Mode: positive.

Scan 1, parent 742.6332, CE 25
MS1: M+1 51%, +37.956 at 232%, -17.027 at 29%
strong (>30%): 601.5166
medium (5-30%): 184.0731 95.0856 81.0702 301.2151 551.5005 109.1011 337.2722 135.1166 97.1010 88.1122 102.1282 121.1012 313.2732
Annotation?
Low-mass fragments fit 135.1166 C10H15+, 121.1012 C9H13+, 109.1011 C8H13+, 102.1282 C6H16N+, 97.1010 C7H13+, 95.0856 C7H11+, 88.1122 C5H14N+, 81.0702 C6H9+. RT = 705 s

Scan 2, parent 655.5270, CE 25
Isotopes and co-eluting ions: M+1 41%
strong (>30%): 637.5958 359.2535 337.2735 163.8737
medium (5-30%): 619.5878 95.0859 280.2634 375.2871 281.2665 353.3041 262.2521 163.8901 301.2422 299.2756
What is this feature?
Ion formula C40H72NaO5+; adduct and structure open. This ion alone may not settle the call. RT = 705 s

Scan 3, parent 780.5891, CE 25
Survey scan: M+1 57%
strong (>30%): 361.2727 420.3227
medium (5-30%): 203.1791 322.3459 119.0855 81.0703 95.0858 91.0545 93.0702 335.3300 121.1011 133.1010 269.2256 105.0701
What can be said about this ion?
Ion formula C45H83NO7P+; adduct and structure open. RT = 705 s

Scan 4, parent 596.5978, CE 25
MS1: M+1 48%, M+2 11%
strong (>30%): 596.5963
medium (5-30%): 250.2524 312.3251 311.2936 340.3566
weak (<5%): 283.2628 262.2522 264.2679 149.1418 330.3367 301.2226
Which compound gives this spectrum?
Ion formula C38H78NO3+; adduct and structure open. This scan alone may not settle the call. RT = 707 s

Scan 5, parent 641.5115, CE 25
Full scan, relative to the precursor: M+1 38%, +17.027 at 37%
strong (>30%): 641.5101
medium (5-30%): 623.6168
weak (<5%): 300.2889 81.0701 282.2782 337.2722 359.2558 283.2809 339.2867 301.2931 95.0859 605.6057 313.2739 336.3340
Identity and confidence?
Ion formula C39H70NaO5+; adduct and structure open. This scan alone may not settle the call. RT = 707 s

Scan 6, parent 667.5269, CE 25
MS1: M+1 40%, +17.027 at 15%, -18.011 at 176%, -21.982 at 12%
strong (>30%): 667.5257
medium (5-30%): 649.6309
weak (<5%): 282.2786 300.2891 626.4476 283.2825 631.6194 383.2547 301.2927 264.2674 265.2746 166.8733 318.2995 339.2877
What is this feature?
Tentative composition C41H72NaO5+. This scan alone may not settle the call. RT = 706 s

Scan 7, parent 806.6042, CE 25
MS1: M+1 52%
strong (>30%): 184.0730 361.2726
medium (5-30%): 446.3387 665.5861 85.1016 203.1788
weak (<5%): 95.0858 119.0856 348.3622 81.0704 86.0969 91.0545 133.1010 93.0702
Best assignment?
Tentative composition C47H85NO7P+. RT = 704 s.
Assigned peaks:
  m/z 81.0704 C6H9+
  m/z 85.1016 C6H13+
  m/z 95.0858 C7H11+
  m/z 119.0856 C9H11+
  m/z 184.0730 C5H15NO4P+
  m/z 348.3622 C24H46N+
  m/z 446.3387 C24H49NO4P+

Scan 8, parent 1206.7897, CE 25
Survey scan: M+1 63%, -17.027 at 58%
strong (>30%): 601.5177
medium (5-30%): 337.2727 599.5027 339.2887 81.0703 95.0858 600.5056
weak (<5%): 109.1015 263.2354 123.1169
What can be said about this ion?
Tentative composition C63H118NO16P2+. This ion alone may not settle the call. Much of the strong signal is not assigned to this ion. RT = 705 s

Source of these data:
Source: Mus musculus
Mass spectrometer: Thermo Q Exactive Plus Orbitrap
Treatment: 24 h fasting then N-acetylcysteine
Method: positive mode, reversed phase C18
Genotype: wild type
Time: 3 h NAC
Material: liver
Sample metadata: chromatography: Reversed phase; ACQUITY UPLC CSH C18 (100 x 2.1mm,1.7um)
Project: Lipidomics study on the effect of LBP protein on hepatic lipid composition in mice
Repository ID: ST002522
